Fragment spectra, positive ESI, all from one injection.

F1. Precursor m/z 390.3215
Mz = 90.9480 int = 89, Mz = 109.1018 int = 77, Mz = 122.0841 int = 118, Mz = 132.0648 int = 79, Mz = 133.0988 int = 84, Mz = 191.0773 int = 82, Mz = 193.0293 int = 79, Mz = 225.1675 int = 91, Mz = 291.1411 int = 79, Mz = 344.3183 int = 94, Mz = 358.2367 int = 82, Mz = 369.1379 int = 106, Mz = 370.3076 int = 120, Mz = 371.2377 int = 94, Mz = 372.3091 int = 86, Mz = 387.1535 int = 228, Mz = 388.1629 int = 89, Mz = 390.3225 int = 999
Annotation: Losses from the precursor: H2O to 372.3091. Small ions: 132.0648 C5H10NO3+, 109.1018 C8H13+. No confident formula. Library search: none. Eluted at 329 s.

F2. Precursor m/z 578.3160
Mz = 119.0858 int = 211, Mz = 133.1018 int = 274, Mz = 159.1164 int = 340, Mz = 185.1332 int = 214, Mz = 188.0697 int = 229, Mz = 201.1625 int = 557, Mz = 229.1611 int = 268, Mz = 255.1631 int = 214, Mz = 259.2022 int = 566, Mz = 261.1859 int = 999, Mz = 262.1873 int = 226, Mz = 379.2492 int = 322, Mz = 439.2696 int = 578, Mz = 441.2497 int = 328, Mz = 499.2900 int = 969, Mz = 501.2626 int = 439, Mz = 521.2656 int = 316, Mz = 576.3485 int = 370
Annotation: Best ion formula, uncertain: C27H48NO12+. This scan alone may not settle the call. Eluted at 329 s.
Peak formulas, by exact mass: 499.2900 C26H43O9+ loss of CH5NO3; 439.2696 C24H39O7+; 261.1859 C17H25O2+; 201.1625 C15H21+; 188.0697 C11H10NO2+; 185.1332 C14H17+; 159.1164 C12H15+; 133.1018 C10H13+; 119.0858 C9H11+

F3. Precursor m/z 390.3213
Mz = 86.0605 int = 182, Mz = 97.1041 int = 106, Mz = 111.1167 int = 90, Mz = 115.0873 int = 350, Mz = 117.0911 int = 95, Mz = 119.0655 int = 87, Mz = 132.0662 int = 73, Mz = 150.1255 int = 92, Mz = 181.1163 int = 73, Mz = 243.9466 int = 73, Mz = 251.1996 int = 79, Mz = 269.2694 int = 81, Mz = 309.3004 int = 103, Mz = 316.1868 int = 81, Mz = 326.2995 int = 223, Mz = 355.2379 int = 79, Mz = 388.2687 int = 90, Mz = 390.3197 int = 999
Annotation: Small ions: 132.0662 C5H10NO3+, 117.0911 C6H13O2+, 115.0873 C5H11N2O+, 111.1167 C8H15+, 86.0605 C4H8NO+. No confident formula. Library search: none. Eluted at 330 s.

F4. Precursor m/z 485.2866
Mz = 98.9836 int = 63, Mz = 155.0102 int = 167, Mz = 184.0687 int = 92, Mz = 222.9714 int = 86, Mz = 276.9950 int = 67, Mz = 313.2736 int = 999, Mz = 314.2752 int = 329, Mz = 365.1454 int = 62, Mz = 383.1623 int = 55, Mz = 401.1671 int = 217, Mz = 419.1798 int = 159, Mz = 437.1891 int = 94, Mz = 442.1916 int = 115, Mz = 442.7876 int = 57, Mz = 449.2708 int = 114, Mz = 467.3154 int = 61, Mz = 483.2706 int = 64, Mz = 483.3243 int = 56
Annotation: Probably LPG 16:0, C22H45O9P, as [M+H]+. Eluted at 330 s.
Peak formulas, by exact mass: 313.2736 C19H37O3+; 155.0102 C3H8O5P+; 98.9836 H4O4P+

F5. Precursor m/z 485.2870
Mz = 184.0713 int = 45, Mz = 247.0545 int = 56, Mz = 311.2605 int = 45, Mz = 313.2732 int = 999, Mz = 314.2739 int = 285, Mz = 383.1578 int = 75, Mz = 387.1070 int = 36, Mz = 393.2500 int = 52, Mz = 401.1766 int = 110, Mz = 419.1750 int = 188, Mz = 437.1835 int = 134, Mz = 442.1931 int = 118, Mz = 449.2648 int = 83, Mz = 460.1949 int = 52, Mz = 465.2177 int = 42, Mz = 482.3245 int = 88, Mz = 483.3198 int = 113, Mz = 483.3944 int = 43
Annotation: Probably LPG 16:0, C22H45O9P, as [M+H]+. Eluted at 331 s.
Peak formulas, by exact mass: 449.2648 C22H42O7P+ loss of 2 H2O; 313.2732 C19H37O3+

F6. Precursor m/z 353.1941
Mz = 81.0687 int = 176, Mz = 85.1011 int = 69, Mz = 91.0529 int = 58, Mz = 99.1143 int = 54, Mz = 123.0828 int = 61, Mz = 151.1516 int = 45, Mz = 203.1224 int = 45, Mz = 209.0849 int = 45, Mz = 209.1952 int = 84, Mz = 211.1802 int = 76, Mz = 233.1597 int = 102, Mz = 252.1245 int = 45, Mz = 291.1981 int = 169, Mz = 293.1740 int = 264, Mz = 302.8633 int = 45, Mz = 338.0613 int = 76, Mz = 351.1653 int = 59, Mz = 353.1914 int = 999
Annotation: Composition C17H30NaO6+; not identified further. This scan alone may not settle the call. Eluted at 332 s.

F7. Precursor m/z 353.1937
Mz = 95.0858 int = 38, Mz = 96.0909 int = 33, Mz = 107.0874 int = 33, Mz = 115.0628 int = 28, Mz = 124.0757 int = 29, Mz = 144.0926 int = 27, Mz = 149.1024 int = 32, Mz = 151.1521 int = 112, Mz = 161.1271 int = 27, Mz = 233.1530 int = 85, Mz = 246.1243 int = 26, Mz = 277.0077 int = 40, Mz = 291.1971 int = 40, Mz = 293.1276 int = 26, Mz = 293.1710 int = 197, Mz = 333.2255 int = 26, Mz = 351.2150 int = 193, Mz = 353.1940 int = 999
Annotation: Best ion formula, uncertain: C17H30NaO6+. Eluted at 333 s.

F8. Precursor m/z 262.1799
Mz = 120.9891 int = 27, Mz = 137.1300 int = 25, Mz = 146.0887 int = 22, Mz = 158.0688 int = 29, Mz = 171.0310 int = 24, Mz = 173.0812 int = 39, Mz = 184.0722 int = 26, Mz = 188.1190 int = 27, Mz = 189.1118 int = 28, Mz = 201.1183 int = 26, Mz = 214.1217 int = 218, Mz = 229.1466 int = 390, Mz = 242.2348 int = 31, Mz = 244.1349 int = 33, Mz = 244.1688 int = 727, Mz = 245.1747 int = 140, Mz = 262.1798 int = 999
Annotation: Best ion formula, uncertain: C16H24NO2+. This scan alone may not settle the call. Eluted at 333 s.
Peak formulas, by exact mass: 262.1798 precursor; 244.1688 C16H22NO+ loss of H2O; 229.1466 C15H19NO+•; 214.1217 C14H16NO+ loss of C2H8O

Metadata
Species: Homo sapiens
MS platform: maXis
Preparation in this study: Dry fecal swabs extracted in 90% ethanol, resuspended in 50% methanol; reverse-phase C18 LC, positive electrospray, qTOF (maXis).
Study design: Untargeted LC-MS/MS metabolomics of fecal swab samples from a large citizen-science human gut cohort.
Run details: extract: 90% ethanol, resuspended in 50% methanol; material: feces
Project: AmericanGut3K dataset
